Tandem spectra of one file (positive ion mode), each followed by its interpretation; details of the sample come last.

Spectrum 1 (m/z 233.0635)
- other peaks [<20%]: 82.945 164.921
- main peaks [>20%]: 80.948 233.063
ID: Tentative composition C7H14NaO7+. A better scan would help confirm this. Retention time: 39 s.

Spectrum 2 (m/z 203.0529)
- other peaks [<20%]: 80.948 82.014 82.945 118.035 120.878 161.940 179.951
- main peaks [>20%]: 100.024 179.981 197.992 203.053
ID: Tentative composition C6H12NaO6+. A better scan would help confirm this. Much of the strong signal is not assigned to this ion. Retention time: 39 s.

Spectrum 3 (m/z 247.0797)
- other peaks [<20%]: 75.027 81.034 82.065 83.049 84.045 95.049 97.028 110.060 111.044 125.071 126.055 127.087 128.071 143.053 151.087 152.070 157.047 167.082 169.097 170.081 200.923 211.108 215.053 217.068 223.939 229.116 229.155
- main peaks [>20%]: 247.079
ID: Tentative composition C8H16NaO7+. A better scan would help confirm this. Retention time: 40 s.

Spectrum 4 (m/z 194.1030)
- other peaks [<20%]: 81.034 [C5H5O+ (C2H11NO4 lost)] 84.045 87.044 [C4H7O2+ (C3H9NO3 lost)] 88.022 97.029 [C5H5O2+ (C2H11NO3 lost)] 101.024 [C4H5O3+ (C3H11NO2 lost)] 107.049 109.029 111.044 113.060 [C6H9O2+ (CH7NO3 lost)] 115.039 [C5H7O3+ (C2H9NO2 lost)] 129.055 [C6H9O3+ (CH7NO2 lost)] 130.050 138.066 141.055 [C7H9O3+ (2 H2O + NH3 lost)] 159.065 [C7H11O4+ (H2O + NH3 lost)] 176.107 177.077 [C7H13O5+ (NH3 lost)]
- main peaks [>20%]: 85.029 [C4H5O2+ (C3H11NO3 lost)] 99.044 [C5H7O2+ (C2H9NO3 lost)] 127.039 [C6H7O3+ (CH9NO2 lost)] 135.044 145.050 [C6H9O4+ (CH7NO lost)] 194.103 [C7H16NO5+ precursor]
ID: Likely formula C7H12O5 ([M+NH4]+, ion C7H16NO5+). Retention time: 41 s.

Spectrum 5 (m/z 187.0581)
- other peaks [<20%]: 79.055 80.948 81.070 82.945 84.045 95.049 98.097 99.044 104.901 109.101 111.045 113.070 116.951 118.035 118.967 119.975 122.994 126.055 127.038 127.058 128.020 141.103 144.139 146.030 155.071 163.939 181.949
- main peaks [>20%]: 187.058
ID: Tentative composition C6H12NaO5+. The call may need more than this one scan. Retention time: 42 s.

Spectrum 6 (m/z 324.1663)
- other peaks [<20%]: 84.045 [C4H6NO+] 85.029 [C4H5O2+] 86.060 [C4H8NO+] 97.029 [C5H5O2+] 110.060 [C6H8NO+] 111.044 [C6H7O2+] 125.059 [C7H9O2+ (C6H17NO6 lost)] 126.055 [C6H8NO2+ (C7H18O6 lost)] 138.055 [C7H8NO2+ (C6H18O6 lost)] 193.049 [C10H9O4+ (C3H17NO4 lost)] 228.087 [C10H14NO5+ (C3H12O3 lost)] 288.144 [C13H22NO6+ (2 H2O lost)]
- main peaks [>20%]: 80.948 87.044 [C4H7O2+] 99.044 [C5H7O2+] 121.028 [C7H5O2+] 128.071 [C6H10NO2+ (C7H16O6 lost)] 130.086 [C6H12NO2+ (C7H14O6 lost)] 144.102 [C7H14NO2+ (C6H12O6 lost)] 146.081 [C6H12NO3+ (C7H14O5 lost)] 160.097 [C7H14NO3+ (C6H12O5 lost)] 164.920 178.108 [C7H16NO4+ (C6H10O4 lost)] 274.129 [C12H20NO6+ (CH6O2 lost)] 280.167 292.139 [C12H22NO7+ (CH4O lost)] 306.117 306.153
ID: Likely formula C13H25NO8 ([M+H]+, ion C13H26NO8+). Retention time: 42 s.

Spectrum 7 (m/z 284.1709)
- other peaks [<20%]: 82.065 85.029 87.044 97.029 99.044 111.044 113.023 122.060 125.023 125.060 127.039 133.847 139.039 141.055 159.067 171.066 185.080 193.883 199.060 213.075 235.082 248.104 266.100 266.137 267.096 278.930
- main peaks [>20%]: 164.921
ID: Unknown. Retention time: 43 s.

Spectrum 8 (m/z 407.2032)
- other peaks [<20%]: 86.060 [C4H8NO+] 97.029 [C5H5O2+] 107.049 [C7H7O+] 110.060 [C6H8NO+] 112.076 [C6H10NO+] 114.055 [C5H8NO2+] 128.071 [C6H10NO2+] 136.076 [C8H10NO+] 137.060 [C8H9O2+] 145.065 [C10H9O+] 179.070 [C10H11O3+] 190.086 [C11H12NO2+] 191.070 [C11H11O3+] 226.107 [C11H16NO4+ (C6H15NO5 lost)] 232.098 244.118 [C11H18NO5+ (C6H13NO4 lost)] 250.108 258.133 [C12H20NO5+ (C5H11NO4 lost)] 267.136 268.117 285.144 286.128 [C13H20NO6+ (C4H11NO3 lost)] 371.183 [C17H27N2O7+ (2 H2O lost)]
- main peaks [>20%]: 172.097 [C8H14NO3+] 303.155 [C13H23N2O6+ (C4H8O3 lost)] 321.166 [C13H25N2O7+ (C4H6O2 lost)] 389.193 [C17H29N2O8+ (H2O lost)] 407.201 [C17H31N2O9+ precursor]
ID: Tentative composition C17H31N2O9+. A better scan would help confirm this. Retention time: 51 s.

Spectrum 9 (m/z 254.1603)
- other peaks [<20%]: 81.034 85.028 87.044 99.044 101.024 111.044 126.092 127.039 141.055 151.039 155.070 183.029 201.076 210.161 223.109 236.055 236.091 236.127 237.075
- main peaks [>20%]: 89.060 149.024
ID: Fragments with one fitting formula: 89.060 C4H9O2+. Commonly read as 89.060 (polyethylene glycol unit), though other structures fit. Retention time: 52 s.

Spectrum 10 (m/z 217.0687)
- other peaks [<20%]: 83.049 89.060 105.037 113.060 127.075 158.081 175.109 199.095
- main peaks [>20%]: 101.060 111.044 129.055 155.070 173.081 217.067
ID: Fragments with one fitting formula: 127.075 C7H11O2+, 101.060 C5H9O2+, 89.060 C4H9O2+. Retention time: 52 s.

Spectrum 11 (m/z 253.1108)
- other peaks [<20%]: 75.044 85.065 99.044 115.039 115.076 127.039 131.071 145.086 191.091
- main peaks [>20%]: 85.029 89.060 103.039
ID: Tentative formulas, best first: C10H21O5S+ (95% of fragment height). Fragments with one fitting formula: 145.086 C7H13O3+, 131.071 C6H11O3+, 115.076 C6H11O2+, 103.039 C4H7O3+, 89.060 C4H9O2+, 85.065 C5H9O+. Commonly read as 89.060 (polyethylene glycol unit), though other structures fit. Retention time: 55 s.

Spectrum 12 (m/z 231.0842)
- other peaks [<20%]: 98.060 110.061 111.044 [C6H7O2+ (C2H9NaO4 lost)] 129.054 [C6H9O3+ (C2H7NaO3 lost)] 137.061 153.066 213.089 213.124
- main peaks [>20%]: 199.058 [C7H12NaO5+ (CH4O lost)] 231.084 [C8H16NaO6+ precursor]
ID: Tentative composition C8H16NaO6+. Retention time: 55 s.

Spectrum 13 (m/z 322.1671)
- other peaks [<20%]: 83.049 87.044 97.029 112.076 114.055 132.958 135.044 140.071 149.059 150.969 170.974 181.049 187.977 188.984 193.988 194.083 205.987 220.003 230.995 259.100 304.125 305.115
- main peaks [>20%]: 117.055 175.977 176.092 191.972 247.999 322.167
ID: Fragments with one fitting formula: 117.055 C5H9O3+, 114.055 C5H8NO2+, 112.076 C6H10NO+, 97.029 C5H5O2+, 87.044 C4H7O2+, 83.049 C5H7O+. Retention time: 56 s.

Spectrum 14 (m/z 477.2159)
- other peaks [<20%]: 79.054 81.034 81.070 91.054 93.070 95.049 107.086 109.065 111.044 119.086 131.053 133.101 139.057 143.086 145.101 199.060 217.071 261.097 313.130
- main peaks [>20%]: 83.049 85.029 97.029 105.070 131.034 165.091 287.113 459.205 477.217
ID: Tentative formulas, best first: C22H37O9S+ (96% of fragment height). Precursor loses H2O to 459.205. Fragments with one fitting formula: 145.101 C11H13+, 143.086 C11H11+, 133.101 C10H13+, 131.034 C5H7O4+, 119.086 C9H11+, 111.044 C6H7O2+, 109.065 C7H9O+, 107.086 C8H11+, 105.070 C8H9+, 97.029 C5H5O2+, 95.049 C6H7O+, 93.070 C7H9+, 91.054 C7H7+, 85.029 C4H5O2+, 83.049 C5H7O+, 81.070 C6H9+, 81.034 C5H5O+, 79.054 C6H7+. Commonly read as 91.054 (benzyl or tropylium), though other structures fit. Retention time: 57 s.

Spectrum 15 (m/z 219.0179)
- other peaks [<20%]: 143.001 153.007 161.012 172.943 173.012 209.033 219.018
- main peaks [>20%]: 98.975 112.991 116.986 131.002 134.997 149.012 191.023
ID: Reads as calcium adduct ion (CaC6H11O6+). Retention time: 57 s.

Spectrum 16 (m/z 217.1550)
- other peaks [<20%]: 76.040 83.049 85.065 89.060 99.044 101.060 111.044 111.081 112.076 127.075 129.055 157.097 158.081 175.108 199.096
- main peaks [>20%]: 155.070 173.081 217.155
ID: Tentative composition C10H21N2O3+. The call may need more than this one scan. Retention time: 62 s.

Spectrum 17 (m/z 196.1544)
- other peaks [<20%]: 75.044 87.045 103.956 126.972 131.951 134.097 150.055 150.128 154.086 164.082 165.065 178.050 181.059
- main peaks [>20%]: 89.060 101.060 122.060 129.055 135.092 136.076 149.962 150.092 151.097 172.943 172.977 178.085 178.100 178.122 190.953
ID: Tentative composition C8H22NO4+. A better scan would help confirm this. Retention time: 63 s.

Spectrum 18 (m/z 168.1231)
- other peaks [<20%]: 107.070 [C4H11O3+ (C2H7NO lost)] 133.086 [C6H13O3+ (H2O + NH3 lost)]
- main peaks [>20%]: 89.060 [C4H9O2+ (C2H9NO2 lost)] 151.097 [C6H15O4+ (NH3 lost)]
ID: [M+NH4]+ of C6H14O4, probably Triethylene glycol, OCCOCCOCCO. Likely class: Organooxygen compounds. Retention time: 64 s.
Ranked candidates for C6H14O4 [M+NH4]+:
0.81 Triethylene glycol, OCCOCCOCCO
0.19 none of these

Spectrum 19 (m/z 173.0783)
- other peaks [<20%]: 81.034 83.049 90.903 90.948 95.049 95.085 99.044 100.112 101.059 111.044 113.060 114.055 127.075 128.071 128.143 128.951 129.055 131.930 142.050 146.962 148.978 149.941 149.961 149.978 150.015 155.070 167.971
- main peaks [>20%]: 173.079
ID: Tentative composition C6H14NaO4+. A better scan would help confirm this. Retention time: 65 s.

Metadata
Source given for the study: environmental samples
Mass spectrometer: Q Exactive
Setting: coral reef
Material: reef water dissolved organic matter
Data set: Moorea2021 Diel PearlJam Recharge
Keywords: Coral reefs, DOM
